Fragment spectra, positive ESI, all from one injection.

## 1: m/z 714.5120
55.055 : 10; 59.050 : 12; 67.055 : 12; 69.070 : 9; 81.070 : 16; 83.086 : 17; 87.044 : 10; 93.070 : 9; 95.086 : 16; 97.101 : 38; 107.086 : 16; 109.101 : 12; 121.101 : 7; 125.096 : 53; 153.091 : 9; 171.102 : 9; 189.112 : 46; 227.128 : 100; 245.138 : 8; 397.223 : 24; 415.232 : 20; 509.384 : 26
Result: Tentative composition C39H72NO10+. RT = 354 s.
Assigned peaks: 55.055 C4H7+; 59.050 C3H7O+; 67.055 C5H7+; 69.070 C5H9+; 81.070 C6H9+; 83.086 C6H11+; 87.044 C4H7O2+; 93.070 C7H9+; 95.086 C7H11+; 97.101 C7H13+; 107.086 C8H11+; 109.101 C8H13+; 125.096 C8H13O+; 153.091 C9H13O2+; 171.102 C9H15O3+; 189.112 C9H17O4+; 227.128 C12H19O4+; 245.138 C12H21O5+; 397.223 C21H33O7+; 415.232 C21H35O8+; 509.384 C30H53O6+

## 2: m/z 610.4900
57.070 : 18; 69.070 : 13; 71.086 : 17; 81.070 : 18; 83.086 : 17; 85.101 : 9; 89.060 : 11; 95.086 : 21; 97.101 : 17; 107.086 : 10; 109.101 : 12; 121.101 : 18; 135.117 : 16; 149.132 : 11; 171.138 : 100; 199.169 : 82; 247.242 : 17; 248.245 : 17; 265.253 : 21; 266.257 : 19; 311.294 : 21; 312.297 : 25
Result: Tentative composition C32H68NO9+. RT = 354 s.
Structure candidates for C32H64O9 [M+NH4]+, most likely first: CCCCCCCCCC(=O)OCCOCCOCCOCCOCCOCCOCCOCCCCCCCC: 29%; CCCCCCCCCCOCCOCCOCCOCCOCCOCCOCCOC(=O)CCCCCCC: 18%; something else: 53%
Assigned peaks: 57.070 C4H9+; 69.070 C5H9+; 71.086 C5H11+; 81.070 C6H9+; 83.086 C6H11+; 85.101 C6H13+; 95.086 C7H11+; 97.101 C7H13+; 107.086 C8H11+; 109.101 C8H13+; 135.117 C10H15+; 149.132 C11H17+; 171.138 C10H19O2+; 199.169 C12H23O2+; 247.242 C18H31+; 265.253 C18H33O+; 311.294 C20H39O2+

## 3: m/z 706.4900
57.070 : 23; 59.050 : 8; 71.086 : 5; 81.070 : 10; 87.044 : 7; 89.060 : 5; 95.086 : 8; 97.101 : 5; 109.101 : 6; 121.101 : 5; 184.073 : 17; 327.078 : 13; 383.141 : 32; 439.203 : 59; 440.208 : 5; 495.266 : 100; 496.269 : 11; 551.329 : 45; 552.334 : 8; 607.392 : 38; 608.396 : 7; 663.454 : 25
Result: By mass alone: 109.101 C8H13+, 95.086 C7H11+, 89.060 C4H9O2+, 87.044 C4H7O2+, 81.070 C6H9+, 71.086 C5H11+, 59.050 C3H7O+, 57.070 C4H9+. Candidate ion formulas, none certain: C37H74NO7P2+ (100% of fragment height). RT = 356 s

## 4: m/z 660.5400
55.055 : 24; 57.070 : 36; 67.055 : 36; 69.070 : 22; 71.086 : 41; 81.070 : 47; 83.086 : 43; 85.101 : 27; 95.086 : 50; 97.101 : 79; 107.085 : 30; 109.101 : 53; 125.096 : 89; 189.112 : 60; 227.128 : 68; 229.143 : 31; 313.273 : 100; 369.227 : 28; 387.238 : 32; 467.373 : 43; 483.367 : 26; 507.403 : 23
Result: Tentative composition C37H74NO8+. RT = 356 s.
Assigned peaks: 55.055 C4H7+; 57.070 C4H9+; 67.055 C5H7+; 69.070 C5H9+; 71.086 C5H11+; 81.070 C6H9+; 83.086 C6H11+; 85.101 C6H13+; 95.086 C7H11+; 97.101 C7H13+; 107.085 C8H11+; 109.101 C8H13+; 125.096 C8H13O+; 189.112 C9H17O4+; 227.128 C12H19O4+; 229.143 C12H21O4+; 313.273 C19H37O3+

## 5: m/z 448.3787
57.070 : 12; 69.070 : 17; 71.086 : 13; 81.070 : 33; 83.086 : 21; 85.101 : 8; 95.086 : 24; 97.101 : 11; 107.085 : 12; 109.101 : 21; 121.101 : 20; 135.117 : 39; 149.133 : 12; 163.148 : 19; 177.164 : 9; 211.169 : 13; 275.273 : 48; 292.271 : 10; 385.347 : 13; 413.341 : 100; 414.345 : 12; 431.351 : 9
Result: Tentative composition C28H50NO3+. RT = 356 s.
Assigned peaks: 57.070 C4H9+; 69.070 C5H9+; 71.086 C5H11+; 81.070 C6H9+; 83.086 C6H11+; 85.101 C6H13+; 95.086 C7H11+; 97.101 C7H13+; 107.085 C8H11+; 109.101 C8H13+; 135.117 C10H15+; 149.133 C11H17+; 163.148 C12H19+; 177.164 C13H21+; 211.169 C13H23O2+; 275.273 C20H35+ (C8H15NO3 lost); 385.347 C27H45O+ (CH5NO2 lost); 413.341 C28H45O2+ (H2O + NH3 lost); 431.351 C28H47O3+ (NH3 lost)

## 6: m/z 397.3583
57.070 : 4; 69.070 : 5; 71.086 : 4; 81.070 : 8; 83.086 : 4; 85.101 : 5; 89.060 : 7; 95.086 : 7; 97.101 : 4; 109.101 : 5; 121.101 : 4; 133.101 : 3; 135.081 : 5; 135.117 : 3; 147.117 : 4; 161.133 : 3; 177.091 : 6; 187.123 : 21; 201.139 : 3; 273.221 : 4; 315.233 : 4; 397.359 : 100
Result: By mass alone: 161.133 C12H17+, 147.117 C11H15+, 135.117 C10H15+, 109.101 C8H13+, 97.101 C7H13+, 95.086 C7H11+, 89.060 C4H9O2+, 85.101 C6H13+, 83.086 C6H11+, 81.070 C6H9+, 71.086 C5H11+, 69.070 C5H9+, 57.070 C4H9+. RT = 357 s

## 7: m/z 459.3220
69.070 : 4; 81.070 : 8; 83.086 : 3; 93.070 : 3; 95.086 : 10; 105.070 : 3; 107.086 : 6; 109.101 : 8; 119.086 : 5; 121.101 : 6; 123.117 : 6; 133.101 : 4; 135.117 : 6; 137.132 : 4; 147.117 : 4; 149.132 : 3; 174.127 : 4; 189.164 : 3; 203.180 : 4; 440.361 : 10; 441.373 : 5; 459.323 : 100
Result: Tentative composition C30H44NaO2+. Another ion of the same compound would help confirm this. RT = 358 s.
Assigned peaks: 69.070 C5H9+; 81.070 C6H9+; 83.086 C6H11+; 93.070 C7H9+; 95.086 C7H11+; 105.070 C8H9+; 107.086 C8H11+; 109.101 C8H13+; 119.086 C9H11+; 123.117 C9H15+; 135.117 C10H15+; 137.132 C10H17+; 147.117 C11H15+; 149.132 C11H17+; 189.164 C14H21+; 203.180 C15H23+; 459.323 C30H44NaO2+ (precursor)

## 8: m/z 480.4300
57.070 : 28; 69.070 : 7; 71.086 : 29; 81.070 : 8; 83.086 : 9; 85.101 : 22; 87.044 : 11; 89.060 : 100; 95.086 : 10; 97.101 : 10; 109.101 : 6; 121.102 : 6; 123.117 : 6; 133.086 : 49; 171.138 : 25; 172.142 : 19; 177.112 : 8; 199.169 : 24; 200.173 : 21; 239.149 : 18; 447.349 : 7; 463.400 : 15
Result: By mass alone: 123.117 C9H15+, 109.101 C8H13+, 97.101 C7H13+, 95.086 C7H11+, 89.060 C4H9O2+, 87.044 C4H7O2+, 85.101 C6H13+, 83.086 C6H11+, 81.070 C6H9+, 71.086 C5H11+, 69.070 C5H9+, 57.070 C4H9+. RT = 358 s

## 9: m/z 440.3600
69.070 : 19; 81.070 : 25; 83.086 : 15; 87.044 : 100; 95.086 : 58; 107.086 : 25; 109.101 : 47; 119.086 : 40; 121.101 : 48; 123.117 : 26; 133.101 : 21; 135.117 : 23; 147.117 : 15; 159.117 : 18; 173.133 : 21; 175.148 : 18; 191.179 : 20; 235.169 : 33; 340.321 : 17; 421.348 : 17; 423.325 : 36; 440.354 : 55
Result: By mass alone: 173.133 C13H17+, 159.117 C12H15+, 147.117 C11H15+, 135.117 C10H15+, 123.117 C9H15+, 119.086 C9H11+, 109.101 C8H13+, 107.086 C8H11+, 95.086 C7H11+, 87.044 C4H7O2+, 83.086 C6H11+, 81.070 C6H9+, 69.070 C5H9+. RT = 358 s

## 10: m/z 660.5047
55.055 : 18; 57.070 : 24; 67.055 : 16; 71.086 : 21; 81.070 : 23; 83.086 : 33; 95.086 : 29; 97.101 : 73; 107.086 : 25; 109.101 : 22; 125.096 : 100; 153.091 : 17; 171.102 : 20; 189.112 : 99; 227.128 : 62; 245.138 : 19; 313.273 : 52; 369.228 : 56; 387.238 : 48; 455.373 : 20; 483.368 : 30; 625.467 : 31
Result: Tentative composition C36H70NO9+. RT = 359 s.
Assigned peaks: 55.055 C4H7+; 57.070 C4H9+; 67.055 C5H7+; 71.086 C5H11+; 81.070 C6H9+; 83.086 C6H11+; 95.086 C7H11+; 97.101 C7H13+; 107.086 C8H11+; 109.101 C8H13+; 125.096 C8H13O+; 153.091 C9H13O2+; 171.102 C9H15O3+; 189.112 C9H17O4+; 227.128 C12H19O4+; 245.138 C12H21O5+; 313.273 C19H37O3+; 387.238 C20H35O7+; 455.373 C27H51O5+; 483.368 C28H51O6+ (C8H19NO3 lost); 625.467 C36H65O8+ (H2O + NH3 lost)

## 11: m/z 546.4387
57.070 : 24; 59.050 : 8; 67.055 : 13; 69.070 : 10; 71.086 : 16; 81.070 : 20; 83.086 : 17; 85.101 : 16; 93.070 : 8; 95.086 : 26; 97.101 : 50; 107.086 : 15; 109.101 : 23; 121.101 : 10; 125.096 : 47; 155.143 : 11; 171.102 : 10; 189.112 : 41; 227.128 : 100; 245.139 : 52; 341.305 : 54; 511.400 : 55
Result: Likely formula C30H56O7 ([M+NH4]+, ion C30H60NO7+). Class: Glycerolipids. RT = 359 s.
Assigned peaks: 57.070 C4H9+; 59.050 C3H7O+; 67.055 C5H7+; 69.070 C5H9+; 71.086 C5H11+; 81.070 C6H9+; 83.086 C6H11+; 85.101 C6H13+; 93.070 C7H9+; 95.086 C7H11+; 97.101 C7H13+; 107.086 C8H11+; 109.101 C8H13+; 125.096 C8H13O+; 155.143 C10H19O+; 171.102 C9H15O3+; 189.112 C9H17O4+; 227.128 C12H19O4+; 245.139 C12H21O5+; 341.305 C21H41O3+; 511.400 C30H55O6+ (H2O + NH3 lost)

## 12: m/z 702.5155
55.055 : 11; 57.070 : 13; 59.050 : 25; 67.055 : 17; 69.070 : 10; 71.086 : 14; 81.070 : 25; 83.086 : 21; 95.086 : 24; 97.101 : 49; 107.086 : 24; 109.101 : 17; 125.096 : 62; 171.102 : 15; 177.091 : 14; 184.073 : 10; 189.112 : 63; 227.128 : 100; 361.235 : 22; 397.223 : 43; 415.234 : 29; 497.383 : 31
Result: Tentative composition C38H72NO10+. RT = 361 s.
Assigned peaks: 55.055 C4H7+; 57.070 C4H9+; 59.050 C3H7O+; 67.055 C5H7+; 69.070 C5H9+; 71.086 C5H11+; 81.070 C6H9+; 83.086 C6H11+; 95.086 C7H11+; 97.101 C7H13+; 107.086 C8H11+; 109.101 C8H13+; 125.096 C8H13O+; 171.102 C9H15O3+; 177.091 C11H13O2+; 184.073 C9H12O4+•; 189.112 C9H17O4+; 227.128 C12H19O4+; 361.235 C22H33O4+; 415.234 C21H35O8+; 497.383 C29H53O6+

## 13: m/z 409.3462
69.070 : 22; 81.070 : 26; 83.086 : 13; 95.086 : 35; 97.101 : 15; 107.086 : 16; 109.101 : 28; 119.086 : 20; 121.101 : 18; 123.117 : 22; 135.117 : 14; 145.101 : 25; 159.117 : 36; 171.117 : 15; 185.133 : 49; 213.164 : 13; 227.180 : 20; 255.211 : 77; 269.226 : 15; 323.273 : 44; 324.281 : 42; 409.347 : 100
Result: Tentative composition C29H45O+. RT = 361 s.
Assigned peaks: 69.070 C5H9+; 81.070 C6H9+; 83.086 C6H11+; 95.086 C7H11+; 97.101 C7H13+; 107.086 C8H11+; 109.101 C8H13+; 119.086 C9H11+; 123.117 C9H15+; 135.117 C10H15+; 145.101 C11H13+; 159.117 C12H15+; 171.117 C13H15+; 185.133 C14H17+; 213.164 C16H21+ (C13H24O lost); 227.180 C17H23+ (C12H22O lost); 255.211 C19H27+ (C10H18O lost); 269.226 C20H29+ (C9H16O lost); 323.273 C24H35+ (C5H10O lost); 324.281 C24H36+•; 409.347 C29H45O+ (precursor)

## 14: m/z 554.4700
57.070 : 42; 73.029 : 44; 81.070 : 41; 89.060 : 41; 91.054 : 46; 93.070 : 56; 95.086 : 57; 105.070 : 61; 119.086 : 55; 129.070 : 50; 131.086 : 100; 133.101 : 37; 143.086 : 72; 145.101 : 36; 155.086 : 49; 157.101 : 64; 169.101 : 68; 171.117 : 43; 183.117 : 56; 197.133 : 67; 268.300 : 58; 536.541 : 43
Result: By mass alone: 171.117 C13H15+, 169.101 C13H13+, 157.101 C12H13+, 155.086 C12H11+, 145.101 C11H13+, 143.086 C11H11+, 131.086 C10H11+, 129.070 C10H9+, 119.086 C9H11+, 105.070 C8H9+, 95.086 C7H11+, 93.070 C7H9+, 91.054 C7H7+, 89.060 C4H9O2+, 81.070 C6H9+, 73.029 C3H5O2+, 57.070 C4H9+. RT = 362 s

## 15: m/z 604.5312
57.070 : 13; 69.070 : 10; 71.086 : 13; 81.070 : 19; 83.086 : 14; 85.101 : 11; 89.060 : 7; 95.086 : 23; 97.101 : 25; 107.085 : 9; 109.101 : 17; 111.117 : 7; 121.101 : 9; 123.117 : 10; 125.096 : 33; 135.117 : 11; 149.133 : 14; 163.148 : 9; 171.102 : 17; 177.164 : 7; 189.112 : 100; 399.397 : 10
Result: Candidate ion formulas, none certain: C38H70NO4+ (100% of fragment height). Top candidate: [M+NH4]+ of C38H66O4. Assuming C38H70NO4+: main product ions: 399.397 C29H51+, 189.112 C9H17O4+, 177.164 C13H21+, 171.102 C9H15O3+, 163.148 C12H19+, 149.133 C11H17+, 135.117 C10H15+, 125.096 C8H13O+, 123.117 C9H15+, 111.117 C8H15+, 109.101 C8H13+, 107.085 C8H11+, 97.101 C7H13+, 95.086 C7H11+, 85.101 C6H13+, 83.086 C6H11+, 81.070 C6H9+, 71.086 C5H11+, 69.070 C5H9+, 57.070 C4H9+. RT = 362 s

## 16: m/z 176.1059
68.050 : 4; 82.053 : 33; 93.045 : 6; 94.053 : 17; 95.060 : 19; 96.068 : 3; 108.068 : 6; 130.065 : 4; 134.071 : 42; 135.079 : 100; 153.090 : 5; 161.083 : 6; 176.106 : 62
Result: No confident match or formula. RT = 362 s

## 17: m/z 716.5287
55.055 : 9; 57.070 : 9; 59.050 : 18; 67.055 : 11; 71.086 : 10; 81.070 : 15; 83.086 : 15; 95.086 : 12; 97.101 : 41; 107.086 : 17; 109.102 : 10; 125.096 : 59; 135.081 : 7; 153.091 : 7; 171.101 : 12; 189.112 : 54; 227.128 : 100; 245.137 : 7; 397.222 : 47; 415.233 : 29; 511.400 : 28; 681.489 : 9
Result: Tentative composition C39H74NO10+. RT = 367 s.
Assigned peaks: 55.055 C4H7+; 57.070 C4H9+; 59.050 C3H7O+; 67.055 C5H7+; 71.086 C5H11+; 81.070 C6H9+; 83.086 C6H11+; 95.086 C7H11+; 97.101 C7H13+; 107.086 C8H11+; 109.102 C8H13+; 125.096 C8H13O+; 135.081 C9H11O+; 153.091 C9H13O2+; 171.101 C9H15O3+; 189.112 C9H17O4+; 227.128 C12H19O4+; 245.137 C12H21O5+; 415.233 C21H35O8+; 511.400 C30H55O6+

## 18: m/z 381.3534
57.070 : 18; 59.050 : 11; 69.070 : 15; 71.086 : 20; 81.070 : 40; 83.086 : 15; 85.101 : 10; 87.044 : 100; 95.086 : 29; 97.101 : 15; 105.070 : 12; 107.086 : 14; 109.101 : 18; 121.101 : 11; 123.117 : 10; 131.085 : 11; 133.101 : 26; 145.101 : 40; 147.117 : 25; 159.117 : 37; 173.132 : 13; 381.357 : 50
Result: Tentative composition C28H45+. This scan alone may not settle the call. RT = 368 s.
Assigned peaks: 57.070 C4H9+; 69.070 C5H9+; 71.086 C5H11+; 81.070 C6H9+; 83.086 C6H11+; 85.101 C6H13+; 95.086 C7H11+; 97.101 C7H13+; 105.070 C8H9+; 107.086 C8H11+; 109.101 C8H13+; 123.117 C9H15+; 131.085 C10H11+; 145.101 C11H13+; 147.117 C11H15+; 159.117 C12H15+; 173.132 C13H17+

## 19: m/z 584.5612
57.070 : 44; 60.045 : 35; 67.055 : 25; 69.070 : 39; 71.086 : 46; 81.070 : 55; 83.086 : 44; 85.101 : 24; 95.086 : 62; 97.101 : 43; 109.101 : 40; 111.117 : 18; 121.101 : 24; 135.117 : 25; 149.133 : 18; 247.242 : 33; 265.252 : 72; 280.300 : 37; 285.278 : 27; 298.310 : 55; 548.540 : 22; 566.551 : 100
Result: Likely formula C36H73NO4 ([M+H]+, ion C36H74NO4+). Class: Sphingolipids. RT = 369 s.
Assigned peaks: 57.070 C4H9+; 60.045 C2H6NO+; 67.055 C5H7+; 69.070 C5H9+; 71.086 C5H11+; 81.070 C6H9+; 83.086 C6H11+; 85.101 C6H13+; 95.086 C7H11+; 97.101 C7H13+; 109.101 C8H13+; 111.117 C8H15+; 135.117 C10H15+; 149.133 C11H17+; 247.242 C18H31+; 265.252 C18H33O+; 280.300 C19H38N+; 285.278 C18H37O2+; 298.310 C19H40NO+; 548.540 C36H70NO2+ (2 H2O lost); 566.551 C36H72NO3+ (H2O lost)

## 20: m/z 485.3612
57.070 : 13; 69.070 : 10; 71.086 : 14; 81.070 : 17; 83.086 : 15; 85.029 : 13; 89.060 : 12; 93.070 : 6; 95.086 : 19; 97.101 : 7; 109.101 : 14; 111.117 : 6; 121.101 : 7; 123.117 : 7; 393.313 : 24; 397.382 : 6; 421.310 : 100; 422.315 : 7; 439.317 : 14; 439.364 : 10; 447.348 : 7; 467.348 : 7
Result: Tentative composition C29H50NaO4+. Another ion of the same compound would help confirm this. RT = 369 s.
Assigned peaks: 57.070 C4H9+; 69.070 C5H9+; 71.086 C5H11+; 81.070 C6H9+; 83.086 C6H11+; 85.029 C4H5O2+; 93.070 C7H9+; 95.086 C7H11+; 97.101 C7H13+; 109.101 C8H13+; 111.117 C8H15+; 123.117 C9H15+; 439.317 C27H44NaO3+ (C2H6O lost); 447.348 C28H47O4+ (CH3Na lost); 467.348 C29H48NaO3+ (H2O lost)

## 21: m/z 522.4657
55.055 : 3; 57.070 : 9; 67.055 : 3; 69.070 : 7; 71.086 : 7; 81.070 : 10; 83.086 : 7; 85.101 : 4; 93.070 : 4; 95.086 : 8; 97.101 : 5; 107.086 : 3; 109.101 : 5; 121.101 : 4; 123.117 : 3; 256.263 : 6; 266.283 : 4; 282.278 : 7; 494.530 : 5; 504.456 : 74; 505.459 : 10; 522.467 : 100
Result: Tentative composition C36H60NO+. RT = 370 s.
Assigned peaks: 55.055 C4H7+; 57.070 C4H9+; 67.055 C5H7+; 69.070 C5H9+; 71.086 C5H11+; 81.070 C6H9+; 83.086 C6H11+; 85.101 C6H13+; 93.070 C7H9+; 95.086 C7H11+; 97.101 C7H13+; 109.101 C8H13+; 256.263 C16H34NO+; 266.283 C18H36N+; 282.278 C18H36NO+; 504.456 C36H58N+ (H2O lost); 522.467 C36H60NO+ (precursor)

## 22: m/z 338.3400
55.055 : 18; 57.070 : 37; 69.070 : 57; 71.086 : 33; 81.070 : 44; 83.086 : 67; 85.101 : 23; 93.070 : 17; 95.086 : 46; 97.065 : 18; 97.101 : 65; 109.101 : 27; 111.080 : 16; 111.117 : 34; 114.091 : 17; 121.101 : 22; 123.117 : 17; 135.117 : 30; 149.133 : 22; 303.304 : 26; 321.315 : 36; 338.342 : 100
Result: Likely formula C22H43NO ([M+H]+, ion C22H44NO+). Class: Fatty Acyls. RT = 370 s.
Assigned peaks: 55.055 C4H7+; 57.070 C4H9+; 69.070 C5H9+; 71.086 C5H11+; 81.070 C6H9+; 83.086 C6H11+; 85.101 C6H13+; 93.070 C7H9+; 95.086 C7H11+; 97.065 C6H9O+; 97.101 C7H13+; 109.101 C8H13+; 111.080 C7H11O+; 111.117 C8H15+; 114.091 C6H12NO+; 123.117 C9H15+; 135.117 C10H15+; 149.133 C11H17+ (C11H27NO lost); 303.304 C22H39+ (H2O + NH3 lost); 321.315 C22H41O+ (NH3 lost); 338.342 C22H44NO+ (precursor)

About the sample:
Source: Homo sapiens
MS platform: Q Exactive
Preparation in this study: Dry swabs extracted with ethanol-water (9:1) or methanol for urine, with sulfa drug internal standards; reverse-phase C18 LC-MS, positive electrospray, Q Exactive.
Method: C18 positive ESI, Q Exactive
Extract: ethanol-water (9:1)
Material: anal region
Clinical group: healthy
Title: Amerindians UrbanizationGradient
Tags: feces, urine, skin, urban
